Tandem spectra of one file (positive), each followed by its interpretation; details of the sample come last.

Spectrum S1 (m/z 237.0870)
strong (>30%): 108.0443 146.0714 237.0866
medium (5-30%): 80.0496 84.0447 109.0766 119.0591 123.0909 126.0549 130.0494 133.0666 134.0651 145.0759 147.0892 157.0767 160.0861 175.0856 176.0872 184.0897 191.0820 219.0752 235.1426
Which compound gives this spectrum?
Ion formula C11H13N2O4+; adduct and structure open. A better scan would help confirm this. It comes off at 0.7 min.
Annotated peaks: 80.0496 C5H6N+ (C6H7NO4 lost); 84.0447 C4H6NO+ (C7H7NO3 lost); 108.0443 C6H6NO+ (C5H7NO3 lost); 109.0766 C6H9N2+ (C5H4O4 lost); 119.0591 C7H7N2+ (C4H6O4 lost); 123.0909 C7H11N2+ (C4H2O4 lost); 126.0549 C6H8NO2+ (C5H5NO2 lost); 130.0494 C5H8NO3+ (C6H5NO lost); 145.0759 C9H9N2+ (C2H4O4 lost); 146.0714 C10H10O+•; 157.0767 C10H9N2+ (CH4O4 lost); 175.0856 C10H11N2O+ (CH2O3 lost); 191.0820 C10H11N2O2+ (CH2O2 lost); 219.0752 C11H11N2O3+ (H2O lost); 237.0866 precursor

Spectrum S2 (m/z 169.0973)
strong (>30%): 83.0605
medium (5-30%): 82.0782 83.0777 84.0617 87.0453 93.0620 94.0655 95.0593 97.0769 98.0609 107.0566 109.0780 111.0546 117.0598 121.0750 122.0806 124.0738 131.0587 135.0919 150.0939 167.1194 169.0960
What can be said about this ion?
C8H13N2O2+; most likely C8H12N2O2 as [M+H]+. No structure assigned. It comes off at 0.7 min.

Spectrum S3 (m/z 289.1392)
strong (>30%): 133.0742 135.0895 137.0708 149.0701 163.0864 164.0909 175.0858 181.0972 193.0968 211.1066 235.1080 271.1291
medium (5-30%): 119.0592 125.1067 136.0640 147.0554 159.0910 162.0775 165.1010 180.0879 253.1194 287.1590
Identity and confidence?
[M+H]+ of C12H20N2O6; a weak lead is 1-[5-(3,4-dihydroxybutyl)pyrazin-2-yl]butane-1,2,3,4-tetrol, OCC(O)CCc1cnc(C(O)C(O)C(O)CO)cn1 or something close to it. Class: Diazines. It comes off at 0.7 min.
Annotated peaks: 119.0592 C7H7N2+ (C5H14O6 lost); 125.1067 C7H13N2+ (C5H8O6 lost); 136.0640 C7H8N2O+•; 137.0708 C7H9N2O+ (C5H12O5 lost); 147.0554 C8H7N2O+ (C4H14O5 lost); 149.0701 C8H9N2O+ (C4H12O5 lost); 159.0910 C10H11N2+ (C2H10O6 lost); 162.0775 C9H10N2O+•; 163.0864 C9H11N2O+ (C3H10O5 lost); 165.1010 C9H13N2O+ (C3H8O5 lost); 175.0858 C10H11N2O+ (C2H10O5 lost); 180.0879 C6H14NO5+ (C6H7NO lost); 181.0972 C9H13N2O2+ (C3H8O4 lost); 193.0968 C10H13N2O2+ (C2H8O4 lost); 211.1066 C10H15N2O3+ (C2H6O3 lost); 235.1080 C12H15N2O3+ (3 H2O lost); 253.1194 C12H17N2O4+ (2 H2O lost); 271.1291 C12H19N2O5+ (H2O lost)

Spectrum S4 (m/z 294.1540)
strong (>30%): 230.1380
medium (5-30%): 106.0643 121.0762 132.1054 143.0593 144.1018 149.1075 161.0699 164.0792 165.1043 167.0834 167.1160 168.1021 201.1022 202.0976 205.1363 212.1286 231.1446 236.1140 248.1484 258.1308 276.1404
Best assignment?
C12H24NO7+; most likely C12H23NO7 as [M+H]+. No structure assigned. It comes off at 0.7 min.
Annotated peaks: 106.0643 C7H8N+ (C5H16O7 lost); 144.1018 C7H14NO2+ (C5H10O5 lost); 168.1021 C9H14NO2+ (C3H10O5 lost); 212.1286 C11H18NO3+ (CH6O4 lost); 230.1380 C11H20NO4+ (CH2O2 + H2O lost); 236.1140 C9H18NO6+ (C3H6O lost); 248.1484 C11H22NO5+ (CH2O2 lost)

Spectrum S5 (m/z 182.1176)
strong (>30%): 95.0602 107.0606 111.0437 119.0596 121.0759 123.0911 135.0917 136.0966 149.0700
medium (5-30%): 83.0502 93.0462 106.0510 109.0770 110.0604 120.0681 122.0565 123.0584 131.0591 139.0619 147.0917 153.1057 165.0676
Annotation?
C10H16NO2+; most likely C10H15NO2 as [M+H]+. No structure assigned. Some main peaks are unassigned, so the spectrum may be mixed. It comes off at 0.7 min.

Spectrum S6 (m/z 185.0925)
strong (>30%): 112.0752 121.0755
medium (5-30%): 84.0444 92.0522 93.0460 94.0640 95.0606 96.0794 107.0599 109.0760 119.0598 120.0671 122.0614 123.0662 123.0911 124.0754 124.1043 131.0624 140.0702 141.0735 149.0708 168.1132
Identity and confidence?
C8H13N2O3+; most likely C8H12N2O3 as [M+H]+. No structure assigned. Class: Diazines. A better scan would help confirm this. It comes off at 0.8 min.
Candidates for C8H12N2O3 [M+H]+, with the chance of each: 4-pyrazin-2-ylbutane-1,2,3-triol, OCC(O)C(O)Cc1cnccn1 (0.44); 3-[3-(hydroxymethyl)pyrazin-2-yl]propane-1,2-diol, OCc1nccnc1CC(O)CO (0.03); not listed (0.53)
Annotated peaks: 84.0444 C4H6NO+ (C4H7NO2 lost); 94.0640 C6H8N+ (C2H5NO3 lost); 95.0606 C5H7N2+ (C3H6O3 lost); 107.0599 C6H7N2+ (C2H6O3 lost); 109.0760 C6H9N2+ (C2H4O3 lost); 112.0752 C6H10NO+ (C2H3NO2 lost); 119.0598 C7H7N2+ (CH6O3 lost); 121.0755 C7H9N2+ (CH2O2 + H2O lost); 123.0911 C7H11N2+ (CH2O3 lost); 124.0754 C7H10NO+ (CH3NO2 lost); 140.0702 C7H10NO2+ (CH3NO lost); 149.0708 C8H9N2O+ (2 H2O lost)

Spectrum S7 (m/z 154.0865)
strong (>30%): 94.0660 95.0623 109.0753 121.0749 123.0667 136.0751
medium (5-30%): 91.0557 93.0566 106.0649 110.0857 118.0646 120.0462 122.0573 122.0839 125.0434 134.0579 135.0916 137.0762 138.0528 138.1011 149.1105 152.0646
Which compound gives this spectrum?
Ion formula C8H12NO2+; adduct and structure open. Some main peaks are unassigned, so the spectrum may be mixed. It comes off at 0.8 min.

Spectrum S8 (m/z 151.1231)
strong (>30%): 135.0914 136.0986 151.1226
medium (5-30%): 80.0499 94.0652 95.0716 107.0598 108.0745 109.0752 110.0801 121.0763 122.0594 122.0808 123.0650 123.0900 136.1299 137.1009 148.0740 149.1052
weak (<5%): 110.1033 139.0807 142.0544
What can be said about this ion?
C9H15N2+; most likely C9H14N2 as [M+H]+. No structure assigned. A better scan would help confirm this. It comes off at 0.8 min.
Candidates for C9H14N2 [M+H]+, with the chance of each: Diethylmethyl pyrazine, CCc1ncc(C)nc1CC (0.29); 2,5-diethyl-3-methylpyrazine, CCc1cnc(CC)c(C)n1 (0.17); 3,5-diethyl-2-methylpyrazine, CCc1cnc(C)c(CC)n1 (0.07); not listed (0.47)
Annotated peaks: 80.0499 C5H6N+ (C4H9N lost); 94.0652 C6H8N+ (C3H7N lost); 107.0598 C6H7N2+ (C3H8 lost); 109.0752 C6H9N2+ (C3H6 lost); 121.0763 C7H9N2+ (C2H6 lost); 136.0986 C8H12N2+•; 151.1226 precursor

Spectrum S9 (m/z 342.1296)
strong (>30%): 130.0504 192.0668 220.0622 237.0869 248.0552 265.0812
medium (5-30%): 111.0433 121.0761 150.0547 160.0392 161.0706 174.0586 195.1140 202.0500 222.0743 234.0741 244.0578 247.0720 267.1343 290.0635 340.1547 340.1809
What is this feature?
C14H20N3O7+; most likely C14H16N2O7 as [M+NH4]+. No structure assigned. It comes off at 0.8 min.
Annotated peaks: 111.0433 C6H7O2+; 121.0761 C7H9N2+; 130.0504 C5H8NO3+; 150.0547 C8H8NO2+ (C6H12N2O5 lost); 160.0392 C9H6NO2+ (C5H14N2O5 lost); 161.0706 C9H9N2O+ (C5H11NO6 lost); 192.0668 C10H10NO3+ (C4H10N2O4 lost); 195.1140 C10H15N2O2+ (C4H5NO5 lost); 202.0500 C11H8NO3+ (C3H12N2O4 lost); 222.0743 C11H12NO4+ (C3H8N2O3 lost); 237.0869 C11H13N2O4+ (C3H7NO3 lost); 247.0720 C12H11N2O4+ (C2H9NO3 lost); 248.0552 C12H10NO5+ (C2H10N2O2 lost); 265.0812 C12H13N2O5+ (C2H7NO2 lost); 267.1343 C13H19N2O4+ (CHNO3 lost)

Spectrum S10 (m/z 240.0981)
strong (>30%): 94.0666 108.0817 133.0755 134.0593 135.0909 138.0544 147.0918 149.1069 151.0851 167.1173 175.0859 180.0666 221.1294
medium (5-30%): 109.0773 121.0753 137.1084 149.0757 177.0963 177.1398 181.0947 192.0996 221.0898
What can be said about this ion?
Small ions: 137.1084 C8H13N2+, 133.0755 C8H9N2+, 108.0817 C7H10N+. Ranked ion formulas (unconfirmed): C10H14N3O4+, score 0.37. It comes off at 0.9 min.

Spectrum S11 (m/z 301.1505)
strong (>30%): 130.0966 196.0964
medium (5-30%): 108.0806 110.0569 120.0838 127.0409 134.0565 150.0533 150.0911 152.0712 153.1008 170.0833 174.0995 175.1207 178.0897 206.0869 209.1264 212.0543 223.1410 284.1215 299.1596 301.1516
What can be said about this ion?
Ion formula probably C12H21N4O5+. This ion alone may not settle the call. It comes off at 1.0 min.
Annotated peaks: 108.0806 C7H10N+ (C5H11N3O5 lost); 130.0966 C5H12N3O+ (C7H9NO4 lost); 134.0565 C3H8N3O3+ (C9H13NO2 lost); 150.0911 C9H12NO+ (C3H9N3O4 lost); 152.0712 C8H10NO2+ (C4H11N3O3 lost); 196.0964 C10H14NO3+ (C2H7N3O2 lost); 212.0543 C9H10NO5+ (C3H11N3 lost); 301.1516 precursor

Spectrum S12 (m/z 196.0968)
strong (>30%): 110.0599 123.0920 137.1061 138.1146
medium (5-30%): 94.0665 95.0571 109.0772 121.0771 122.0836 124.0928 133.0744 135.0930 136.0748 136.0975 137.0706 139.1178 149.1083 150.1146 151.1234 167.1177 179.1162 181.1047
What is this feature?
Ion formula probably C10H14NO3+. Some main peaks are unassigned, so the spectrum may be mixed. It comes off at 1.0 min.

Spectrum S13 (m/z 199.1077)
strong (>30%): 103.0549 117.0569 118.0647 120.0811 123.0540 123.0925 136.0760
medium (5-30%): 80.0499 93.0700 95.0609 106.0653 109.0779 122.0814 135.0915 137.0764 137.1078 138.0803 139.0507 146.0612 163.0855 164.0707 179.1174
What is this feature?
Ion formula probably C9H15N2O3+. It comes off at 1.0 min.
Annotated peaks: 80.0499 C5H6N+ (C4H9NO3 lost); 93.0700 C7H9+ (C2H6N2O3 lost); 95.0609 C5H7N2+ (C4H8O3 lost); 103.0549 C8H7+ (CH8N2O3 lost); 106.0653 C7H8N+ (C2H7NO3 lost); 117.0569 C8H7N+•; 118.0647 C8H8N+ (CH7NO3 lost); 120.0811 C8H10N+ (CH5NO3 lost); 122.0814 C4H12NO3+ (C5H3N lost); 123.0540 C6H7N2O+ (C3H8O2 lost); 123.0925 C7H11N2+ (C2H4O3 lost); 136.0760 C8H10NO+ (CH5NO2 lost); 137.1078 C8H13N2+ (CH2O3 lost); 139.0507 C6H7N2O2+ (C3H8O lost); 163.0855 C9H11N2O+ (2 H2O lost); 164.0707 C9H10NO2+ (H2O + NH3 lost)

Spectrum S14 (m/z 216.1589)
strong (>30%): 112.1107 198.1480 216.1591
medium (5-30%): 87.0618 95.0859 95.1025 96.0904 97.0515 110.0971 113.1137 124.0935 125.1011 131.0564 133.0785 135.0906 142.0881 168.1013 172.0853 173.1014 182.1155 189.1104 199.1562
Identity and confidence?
C11H22NO3+; most likely C11H21NO3 as [M+H]+. No structure assigned. It comes off at 1.2 min.

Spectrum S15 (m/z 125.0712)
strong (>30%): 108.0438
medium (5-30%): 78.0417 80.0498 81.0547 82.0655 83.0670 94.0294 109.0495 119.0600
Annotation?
C6H9N2O+; most likely C6H8N2O as [M+H]+. No structure assigned. It comes off at 1.2 min.
Annotated peaks: 80.0498 C5H6N+ (CH3NO lost); 82.0655 C5H8N+ (HNCO lost); 94.0294 C5H4NO+ (CH5N lost); 108.0438 C6H6NO+ (NH3 lost)

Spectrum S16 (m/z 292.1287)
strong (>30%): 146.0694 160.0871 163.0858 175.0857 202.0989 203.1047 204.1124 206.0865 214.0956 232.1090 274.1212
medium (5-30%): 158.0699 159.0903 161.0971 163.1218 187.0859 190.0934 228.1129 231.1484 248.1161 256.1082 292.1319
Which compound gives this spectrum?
C14H18N3O4+; most likely C14H17N3O4 as [M+H]+. No structure assigned. It comes off at 1.3 min.
Annotated peaks: 159.0903 C10H11N2+ (C4H7NO4 lost); 160.0871 C9H10N3+ (C5H8O4 lost); 161.0971 C11H13O+ (C3H5N3O3 lost); 163.0858 C9H11N2O+ (C5H7NO3 lost); 163.1218 C10H15N2+ (C4H3NO4 lost); 175.0857 C10H11N2O+ (C4H7NO3 lost); 187.0859 C11H11N2O+ (C3H7NO3 lost); 204.1124 C11H14N3O+ (C3H4O3 lost); 214.0956 C9H14N2O4+•; 228.1129 C13H14N3O+ (CH2O2 + H2O lost); 248.1161 C13H16N2O3+•; 256.1082 C14H14N3O2+ (2 H2O lost); 292.1319 precursor

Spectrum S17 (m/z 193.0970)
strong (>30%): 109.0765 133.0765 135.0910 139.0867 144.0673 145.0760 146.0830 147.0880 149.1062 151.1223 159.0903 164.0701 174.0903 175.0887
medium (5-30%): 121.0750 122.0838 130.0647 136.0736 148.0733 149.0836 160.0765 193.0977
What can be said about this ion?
C10H13N2O2+; most likely C10H12N2O2 as [M+H]+. No structure assigned. It comes off at 1.3 min.

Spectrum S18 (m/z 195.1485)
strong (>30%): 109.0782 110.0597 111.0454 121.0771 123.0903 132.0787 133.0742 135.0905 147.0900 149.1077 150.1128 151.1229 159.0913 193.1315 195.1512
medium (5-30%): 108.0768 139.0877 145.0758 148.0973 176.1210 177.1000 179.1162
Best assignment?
Ion formula probably C11H19N2O+. This spectrum alone may not be enough to confirm it. Some main peaks are unassigned, so the spectrum may be mixed. It comes off at 1.3 min.

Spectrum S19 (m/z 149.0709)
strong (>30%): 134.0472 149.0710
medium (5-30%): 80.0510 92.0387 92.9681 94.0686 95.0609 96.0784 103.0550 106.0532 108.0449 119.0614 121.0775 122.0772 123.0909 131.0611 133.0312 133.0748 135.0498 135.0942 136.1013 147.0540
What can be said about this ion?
C8H9N2O+; most likely C8H8N2O as [M+H]+. No structure assigned. It comes off at 1.3 min.

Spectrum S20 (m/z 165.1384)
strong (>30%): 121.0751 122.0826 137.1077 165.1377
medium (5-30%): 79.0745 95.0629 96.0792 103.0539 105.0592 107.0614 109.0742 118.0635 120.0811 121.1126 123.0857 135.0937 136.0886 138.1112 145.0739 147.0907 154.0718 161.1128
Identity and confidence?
C10H17N2+; most likely C10H16N2 as [M+H]+. No structure assigned. It comes off at 1.4 min.

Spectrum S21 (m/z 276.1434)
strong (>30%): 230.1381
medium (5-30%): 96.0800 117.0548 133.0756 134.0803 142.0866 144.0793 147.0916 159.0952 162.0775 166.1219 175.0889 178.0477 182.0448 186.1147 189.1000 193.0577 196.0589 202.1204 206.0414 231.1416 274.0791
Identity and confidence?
Neutral losses: CH2O2 to 230.1381, C6H12O6 to 96.0800. Ranked ion formulas (unconfirmed): C12H22NO6+, score 0.77. If right, neutral C12H21NO6, [M+H]+. Under C12H22NO6+: peaks explained: 230.1381 C11H20NO4+, 196.0589 C9H10NO4+, 166.1219 C10H16NO+, 142.0866 C7H12NO2+, 134.0803 C5H12NO3+, 117.0548 C5H9O3+, 96.0800 C6H10N+. It comes off at 1.6 min.

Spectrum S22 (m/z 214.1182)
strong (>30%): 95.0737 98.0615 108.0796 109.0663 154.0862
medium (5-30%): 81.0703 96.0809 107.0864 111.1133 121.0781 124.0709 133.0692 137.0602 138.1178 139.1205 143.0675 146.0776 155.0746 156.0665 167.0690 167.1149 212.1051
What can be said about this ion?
Small ions: 96.0809 C6H10N+, 81.0703 C6H9+. Ranked ion formulas (unconfirmed): C9H16N3O3+, score 0.18. It comes off at 1.6 min.

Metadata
Organism or sample type: Solanum tuberosum
Instrument: maXis Impact
Preparation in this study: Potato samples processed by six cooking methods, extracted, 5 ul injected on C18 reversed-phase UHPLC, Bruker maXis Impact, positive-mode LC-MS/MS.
Treatment: Chips
Method: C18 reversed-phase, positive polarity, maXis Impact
Material: potato tuber
Flesh color: White
Strain: Russet Burbank
Title: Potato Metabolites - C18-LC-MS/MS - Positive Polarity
